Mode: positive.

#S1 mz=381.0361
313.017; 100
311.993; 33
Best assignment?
Likely inorganic or metal-containing ion. This scan alone may not settle the call. (p = 0.78). RT 1756 s. Collision energy 35.

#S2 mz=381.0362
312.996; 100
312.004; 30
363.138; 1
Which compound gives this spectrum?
Likely inorganic or metal-containing ion. This scan alone may not settle the call. (p = 0.78). RT 1684 s. Collision energy 35.

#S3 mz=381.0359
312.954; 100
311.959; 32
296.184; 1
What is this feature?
Likely inorganic or metal-containing ion. (p = 0.80). RT 1746 s. Collision energy 35.

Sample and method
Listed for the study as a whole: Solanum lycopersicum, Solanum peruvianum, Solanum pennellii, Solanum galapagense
Acquired on: LTQ-FT (Thermo Fisher Scientific)
Run details: cultivar: LA0716; tissue: fruit; organism: Solanum pennellii
Project: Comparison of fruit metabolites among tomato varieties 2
